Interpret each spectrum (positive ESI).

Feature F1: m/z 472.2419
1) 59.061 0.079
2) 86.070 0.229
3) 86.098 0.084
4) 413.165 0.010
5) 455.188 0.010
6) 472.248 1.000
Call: Fragments with one fitting formula: 86.070 C3H8N3+, 59.061 C2H7N2+. It comes off at 0.5 min.

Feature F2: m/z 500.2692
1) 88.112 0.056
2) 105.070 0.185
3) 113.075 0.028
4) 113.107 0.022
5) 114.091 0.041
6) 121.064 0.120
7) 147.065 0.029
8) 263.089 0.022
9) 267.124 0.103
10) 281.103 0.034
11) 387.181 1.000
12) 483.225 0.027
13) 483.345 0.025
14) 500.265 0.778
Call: Fragments with one fitting formula: 105.070 C8H9+, 88.112 C5H14N+. It comes off at 0.5 min.

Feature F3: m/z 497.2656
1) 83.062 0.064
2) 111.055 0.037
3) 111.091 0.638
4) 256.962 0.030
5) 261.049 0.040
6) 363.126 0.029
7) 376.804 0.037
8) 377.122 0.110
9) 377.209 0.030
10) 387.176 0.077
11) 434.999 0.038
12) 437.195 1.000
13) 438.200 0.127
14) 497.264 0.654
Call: Fragments with one fitting formula: 111.091 C6H11N2+. Formula candidates: C28H37N2O6+ 0.10. It comes off at 0.6 min.

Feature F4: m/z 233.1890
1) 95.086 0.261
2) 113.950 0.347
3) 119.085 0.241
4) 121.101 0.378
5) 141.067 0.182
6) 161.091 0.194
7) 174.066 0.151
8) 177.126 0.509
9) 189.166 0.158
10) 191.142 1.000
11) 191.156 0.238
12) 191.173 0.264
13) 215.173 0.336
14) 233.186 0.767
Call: Mass differences fit C3H6 to 191.142, C4H8 to 177.126. Fragments with one fitting formula: 121.101 C9H13+, 119.085 C9H11+, 95.086 C7H11+. Formula candidates: C16H25O+ 0.40. It comes off at 0.9 min.

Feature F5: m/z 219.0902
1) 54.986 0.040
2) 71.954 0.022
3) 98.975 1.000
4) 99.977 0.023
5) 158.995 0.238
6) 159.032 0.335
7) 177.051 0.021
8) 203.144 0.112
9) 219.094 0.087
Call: Likely metal adduct ion. It comes off at 1.0 min.

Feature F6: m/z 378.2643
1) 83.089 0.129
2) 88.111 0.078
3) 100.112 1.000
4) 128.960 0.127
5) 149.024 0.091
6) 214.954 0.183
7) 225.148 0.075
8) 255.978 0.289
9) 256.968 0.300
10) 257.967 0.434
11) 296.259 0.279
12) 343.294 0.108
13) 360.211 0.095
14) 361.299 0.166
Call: Fragments with one fitting formula: 100.112 C6H14N+, 88.111 C5H14N+. It comes off at 1.0 min.

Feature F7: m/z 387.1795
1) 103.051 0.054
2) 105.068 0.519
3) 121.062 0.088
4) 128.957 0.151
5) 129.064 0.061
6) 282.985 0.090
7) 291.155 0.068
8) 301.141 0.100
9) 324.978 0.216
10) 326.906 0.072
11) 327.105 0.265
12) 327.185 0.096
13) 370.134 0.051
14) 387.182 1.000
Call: No annotation. It comes off at 1.0 min.

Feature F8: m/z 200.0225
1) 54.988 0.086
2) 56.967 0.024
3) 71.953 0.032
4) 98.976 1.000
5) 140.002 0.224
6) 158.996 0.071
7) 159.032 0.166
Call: Probably not a sample metabolite as such: calcium adduct ion, CaC6H10NO4+. It comes off at 1.1 min.

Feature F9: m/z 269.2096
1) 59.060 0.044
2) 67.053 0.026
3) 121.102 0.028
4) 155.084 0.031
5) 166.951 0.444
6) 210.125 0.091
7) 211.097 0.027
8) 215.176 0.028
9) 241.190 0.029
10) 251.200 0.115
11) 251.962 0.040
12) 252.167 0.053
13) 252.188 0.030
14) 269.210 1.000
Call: Fragments with one fitting formula: 59.060 C2H7N2+. It comes off at 1.3 min.

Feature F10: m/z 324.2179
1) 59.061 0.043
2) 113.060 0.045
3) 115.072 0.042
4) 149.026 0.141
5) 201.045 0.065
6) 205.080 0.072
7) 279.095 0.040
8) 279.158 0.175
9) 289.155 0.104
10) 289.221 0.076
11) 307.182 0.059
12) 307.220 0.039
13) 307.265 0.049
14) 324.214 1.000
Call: Tentative composition C18H30NO4+. This spectrum alone may not be enough to confirm it. It comes off at 1.3 min.

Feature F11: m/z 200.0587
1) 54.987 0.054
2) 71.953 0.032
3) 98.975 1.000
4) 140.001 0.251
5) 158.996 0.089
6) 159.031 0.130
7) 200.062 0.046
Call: Probably not a sample metabolite as such: calcium adduct ion, CaC7H14NO3+. It comes off at 1.5 min.

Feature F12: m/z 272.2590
1) 88.111 0.021
2) 100.076 0.059 (C5H10NO+)
3) 219.137 0.032
4) 219.214 0.020
5) 237.185 0.034
6) 237.226 0.022
7) 254.247 1.000 (C16H32NO+ (H2O lost))
8) 255.155 0.038
9) 255.197 0.036
10) 255.232 0.109 (C16H31O2+ (NH3 lost))
11) 272.258 0.829 (C16H34NO2+ precursor)
Call: Tentative composition C16H34NO2+. It comes off at 1.8 min.

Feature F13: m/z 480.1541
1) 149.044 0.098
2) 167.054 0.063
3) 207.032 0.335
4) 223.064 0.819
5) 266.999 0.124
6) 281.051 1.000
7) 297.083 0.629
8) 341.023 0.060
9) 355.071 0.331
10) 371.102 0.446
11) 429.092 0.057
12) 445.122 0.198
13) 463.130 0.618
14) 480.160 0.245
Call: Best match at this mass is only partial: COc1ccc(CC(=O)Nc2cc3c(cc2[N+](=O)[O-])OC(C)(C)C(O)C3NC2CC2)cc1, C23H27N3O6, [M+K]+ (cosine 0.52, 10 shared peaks). It comes off at 2.1 min.

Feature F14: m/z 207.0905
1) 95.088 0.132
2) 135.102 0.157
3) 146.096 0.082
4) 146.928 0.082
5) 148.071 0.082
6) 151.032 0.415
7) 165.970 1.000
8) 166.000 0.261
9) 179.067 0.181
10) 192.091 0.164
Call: Fragments with one fitting formula: 135.102 C6H15O3+. It comes off at 2.3 min.

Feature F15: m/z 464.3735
1) 74.097 0.766 (C4H12N+)
2) 88.117 0.057
3) 149.020 0.046
4) 342.999 0.034
5) 362.899 0.026
6) 431.114 0.019
7) 464.374 1.000 (C28H50NO4+ precursor)
Call: Tentative composition C28H50NO4+. Likely class: Steroids and steroid derivatives. It comes off at 2.4 min.

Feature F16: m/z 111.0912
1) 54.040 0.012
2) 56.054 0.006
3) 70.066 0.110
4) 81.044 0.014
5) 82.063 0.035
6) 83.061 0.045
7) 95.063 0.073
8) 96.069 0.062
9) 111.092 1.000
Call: Tentative composition C6H11N2+. This spectrum alone may not be enough to confirm it. It comes off at 2.6 min.

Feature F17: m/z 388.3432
1) 71.087 0.027
2) 83.049 0.022
3) 101.061 0.096
4) 111.042 0.103
5) 129.054 0.411 (C6H9O3+)
6) 147.064 0.127 (C6H11O4+)
7) 241.180 0.134
8) 259.190 0.146 (C14H27O4+)
9) 302.141 0.021
10) 371.225 0.077
11) 371.315 1.000 (C22H43O4+ (NH3 lost))
Call: [M+NH4]+ of C22H42O4; probably Di(2-ethylhexyl) adipate, CCCCC(CC)COC(=O)CCCCC(=O)OCC(CC)CCCC or a near isomer. Likely class: Fatty Acyls. It comes off at 2.8 min.
Candidates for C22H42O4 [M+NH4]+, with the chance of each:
- Di(2-ethylhexyl) adipate, CCCCC(CC)COC(=O)CCCCC(=O)OCC(CC)CCCC, p=42%
- Dioctyl adipate, CCCCCCCCOC(=O)CCCCC(=O)OCCCCCCCC, p=7%
- other, p=51%

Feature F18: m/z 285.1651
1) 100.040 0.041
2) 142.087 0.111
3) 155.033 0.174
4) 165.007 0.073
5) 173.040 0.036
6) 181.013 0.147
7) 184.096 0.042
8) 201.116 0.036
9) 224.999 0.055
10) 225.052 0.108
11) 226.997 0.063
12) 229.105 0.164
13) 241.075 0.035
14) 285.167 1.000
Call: Fragments with one fitting formula: 142.087 C7H12NO2+, 100.040 C4H6NO2+. It comes off at 4.9 min.

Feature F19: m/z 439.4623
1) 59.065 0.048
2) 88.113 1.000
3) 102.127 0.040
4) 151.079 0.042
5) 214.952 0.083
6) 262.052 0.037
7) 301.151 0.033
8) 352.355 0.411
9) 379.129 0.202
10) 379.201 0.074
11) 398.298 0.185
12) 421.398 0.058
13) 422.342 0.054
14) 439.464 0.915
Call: Fragments with one fitting formula: 88.113 C5H14N+. Formula candidates: C28H59N2O+ 0.14. It comes off at 5.2 min.

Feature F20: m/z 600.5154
1) 185.117 0.026
2) 197.153 0.032
3) 199.134 0.024
4) 217.144 0.027
5) 241.192 0.032
6) 277.217 0.319 (C18H29O2+)
7) 291.229 0.033
8) 295.226 0.447 (C18H31O3+)
9) 309.242 0.478 (C19H33O3+)
10) 327.254 0.430 (C19H35O4+)
11) 415.258 0.049
12) 565.487 0.141
13) 583.495 1.000 (C35H67O6+ (NH3 lost))
14) 600.515 1.000 (C35H70NO6+ precursor)
Call: C35H70NO6+; most likely C35H66O6 as [M+NH4]+. No structure assigned. It comes off at 6.0 min.

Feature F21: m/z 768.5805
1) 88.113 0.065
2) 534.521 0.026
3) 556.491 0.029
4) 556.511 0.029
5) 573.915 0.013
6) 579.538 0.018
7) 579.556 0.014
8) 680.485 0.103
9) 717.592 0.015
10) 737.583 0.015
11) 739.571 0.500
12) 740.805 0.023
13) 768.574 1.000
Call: Tentative composition C44H81NO7P+. The selected precursor is its M+2 isotope peak. It comes off at 6.1 min.

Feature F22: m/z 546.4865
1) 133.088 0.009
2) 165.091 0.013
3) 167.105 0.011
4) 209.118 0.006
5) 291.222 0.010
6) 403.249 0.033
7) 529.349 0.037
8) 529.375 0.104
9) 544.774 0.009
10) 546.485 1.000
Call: Composition C33H65NNaO3+; not identified further. This ion alone may not settle the call. It comes off at 6.6 min.

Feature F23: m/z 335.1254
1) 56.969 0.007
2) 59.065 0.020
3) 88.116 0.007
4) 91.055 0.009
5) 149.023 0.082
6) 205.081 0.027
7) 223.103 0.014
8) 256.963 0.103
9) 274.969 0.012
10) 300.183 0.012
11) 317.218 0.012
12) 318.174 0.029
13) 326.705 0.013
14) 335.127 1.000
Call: Composition C19H20NaO4+; not identified further. This ion alone may not settle the call. It comes off at 6.6 min.

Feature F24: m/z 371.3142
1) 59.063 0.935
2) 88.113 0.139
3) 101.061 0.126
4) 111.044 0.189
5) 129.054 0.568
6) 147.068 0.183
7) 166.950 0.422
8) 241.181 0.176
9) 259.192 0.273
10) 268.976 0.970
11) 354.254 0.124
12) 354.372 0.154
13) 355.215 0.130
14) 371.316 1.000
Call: No annotation. It comes off at 6.7 min.

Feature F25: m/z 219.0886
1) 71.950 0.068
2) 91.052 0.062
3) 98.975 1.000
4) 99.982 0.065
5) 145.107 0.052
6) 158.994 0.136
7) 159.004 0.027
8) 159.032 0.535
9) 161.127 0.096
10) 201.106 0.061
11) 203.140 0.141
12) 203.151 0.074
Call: Likely metal adduct ion. It comes off at 6.7 min.

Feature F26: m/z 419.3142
1) 57.070 0.032 (C4H9+)
2) 59.067 0.041
3) 71.085 0.077 (C5H11+)
4) 85.102 0.050
5) 127.151 0.084
6) 149.023 0.537 (C8H5O3+)
7) 167.031 0.023
8) 257.013 0.041
9) 275.165 0.172 (C17H23O3+)
10) 279.213 0.017
11) 293.177 0.185
12) 301.133 0.026
13) 337.129 0.028
14) 419.317 1.000 (C26H43O4+ precursor)
Call: Tentative composition C26H43O4+. This spectrum alone may not be enough to confirm it. It comes off at 6.7 min.
Candidates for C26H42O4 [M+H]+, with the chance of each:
- Diisononyl phthalate, CC(C)CCCCCCOC(=O)c1ccccc1C(=O)OCCCCCCC(C)C, p=24%
- Bis(3,5,5-trimethylhexyl) phthalate, CC(CCOC(=O)c1ccccc1C(=O)OCCC(C)CC(C)(C)C)CC(C)(C)C, p=3%
- other, p=73%

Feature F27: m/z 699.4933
1) 120.965 0.007
2) 429.244 0.008
3) 579.537 0.150
4) 601.518 0.197 (C37H70NaO4+ (H3PO4 lost))
5) 699.495 1.000 (C37H73NaO8P+ precursor)
Call: C37H73NaO8P+; most likely C37H73O8P as [M+Na]+. No structure assigned. Likely class: Glycerophospholipids. It comes off at 7.0 min.

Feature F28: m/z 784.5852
1) 146.981 0.021 (C2H5NaO4P+)
2) 455.252 0.006
3) 579.535 0.051
4) 601.517 0.105
5) 725.509 0.185 (C39H75NaO8P+ (C3H9N lost))
6) 782.078 0.008
7) 784.581 1.000 (C42H84NNaO8P+ precursor)
Call: Tentative composition C42H84NNaO8P+. Likely class: Glycerophospholipids. It comes off at 7.1 min.

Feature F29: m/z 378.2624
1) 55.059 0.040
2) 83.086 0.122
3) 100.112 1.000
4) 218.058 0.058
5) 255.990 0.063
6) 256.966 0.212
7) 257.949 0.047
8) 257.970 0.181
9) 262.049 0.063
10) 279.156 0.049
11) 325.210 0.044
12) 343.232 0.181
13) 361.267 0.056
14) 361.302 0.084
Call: Fragments with one fitting formula: 100.112 C6H14N+, 83.086 C6H11+. It comes off at 7.5 min.

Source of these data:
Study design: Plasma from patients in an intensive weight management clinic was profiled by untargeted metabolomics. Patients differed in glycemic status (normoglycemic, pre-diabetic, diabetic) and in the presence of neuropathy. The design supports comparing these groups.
Material: lipid standards
Run type: standard
Method: reversed-phase LC-MS QTOF positive mode
Study: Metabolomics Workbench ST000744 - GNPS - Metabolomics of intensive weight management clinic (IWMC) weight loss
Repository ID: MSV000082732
